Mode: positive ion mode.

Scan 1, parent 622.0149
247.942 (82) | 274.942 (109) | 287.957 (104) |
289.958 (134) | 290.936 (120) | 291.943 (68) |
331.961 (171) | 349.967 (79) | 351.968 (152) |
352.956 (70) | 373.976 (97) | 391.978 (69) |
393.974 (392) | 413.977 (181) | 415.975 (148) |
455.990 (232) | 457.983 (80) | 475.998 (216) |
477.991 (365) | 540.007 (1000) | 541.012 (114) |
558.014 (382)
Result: Likely inorganic or metal-containing ion. This scan alone may not settle the call. (p = 0.74). Retention time: 801 s.

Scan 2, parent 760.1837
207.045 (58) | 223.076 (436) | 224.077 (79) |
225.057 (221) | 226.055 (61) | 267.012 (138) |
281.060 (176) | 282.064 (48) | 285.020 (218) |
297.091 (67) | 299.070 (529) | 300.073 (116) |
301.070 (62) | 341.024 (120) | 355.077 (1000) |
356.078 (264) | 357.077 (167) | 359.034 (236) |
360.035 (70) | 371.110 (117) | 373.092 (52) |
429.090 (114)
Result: Likely siloxane background ion. This scan alone may not settle the call. (p = 0.89). Retention time: 709 s.

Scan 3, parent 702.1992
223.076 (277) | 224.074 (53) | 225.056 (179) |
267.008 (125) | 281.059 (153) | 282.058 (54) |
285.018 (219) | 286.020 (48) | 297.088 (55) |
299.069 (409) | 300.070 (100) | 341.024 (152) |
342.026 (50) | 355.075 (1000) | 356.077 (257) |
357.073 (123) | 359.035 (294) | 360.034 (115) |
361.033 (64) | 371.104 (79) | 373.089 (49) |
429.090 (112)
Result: Likely siloxane background ion. This scan alone may not settle the call. (p = 0.92). Retention time: 647 s.

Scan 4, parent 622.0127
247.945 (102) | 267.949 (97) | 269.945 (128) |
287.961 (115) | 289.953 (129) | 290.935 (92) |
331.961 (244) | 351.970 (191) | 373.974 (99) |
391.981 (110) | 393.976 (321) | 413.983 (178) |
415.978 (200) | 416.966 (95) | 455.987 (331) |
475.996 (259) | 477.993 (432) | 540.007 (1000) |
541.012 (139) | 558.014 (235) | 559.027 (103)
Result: Likely inorganic or metal-containing ion. This scan alone may not settle the call. (p = 0.77). Retention time: 795 s.

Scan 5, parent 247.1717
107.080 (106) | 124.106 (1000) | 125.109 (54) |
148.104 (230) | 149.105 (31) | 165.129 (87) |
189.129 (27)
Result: Ion formula probably C16H23O2+. This scan alone may not settle the call. Much of the strong signal is not assigned to this ion. Retention time: 785 s.

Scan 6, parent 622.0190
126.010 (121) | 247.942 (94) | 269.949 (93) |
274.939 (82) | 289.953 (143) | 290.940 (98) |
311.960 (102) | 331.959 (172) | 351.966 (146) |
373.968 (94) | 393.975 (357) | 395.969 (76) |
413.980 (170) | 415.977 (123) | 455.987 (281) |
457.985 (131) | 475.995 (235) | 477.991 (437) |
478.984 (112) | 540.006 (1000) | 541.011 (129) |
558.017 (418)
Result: Likely inorganic or metal-containing ion. This scan alone may not settle the call. (p = 0.76). Retention time: 837 s.

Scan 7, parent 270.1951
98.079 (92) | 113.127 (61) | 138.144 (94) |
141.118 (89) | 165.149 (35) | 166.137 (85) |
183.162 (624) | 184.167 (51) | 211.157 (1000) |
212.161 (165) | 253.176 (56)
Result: Ion formula probably C12H24N5O2+. This scan alone may not settle the call. (p = 0.68). Retention time: 62 s.
Fragment ions: 211.157 C10H19N4O+ | 183.162 C9H19N4+

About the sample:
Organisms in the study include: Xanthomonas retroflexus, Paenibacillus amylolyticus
Instrument: microTOF LC
Preparation in this study: Agar plugs extracted with methanol, butanol and ethyl acetate, pooled, dried and redissolved in 20% methanol. Kinetex C18 column, water/acetonitrile with formic acid gradient, micrOTOF-Q II, positive ESI, data-dependent MS/MS.
Time: 24 h
Extract: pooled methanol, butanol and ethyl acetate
Medium: 50% tryptic soy agar
Dataset: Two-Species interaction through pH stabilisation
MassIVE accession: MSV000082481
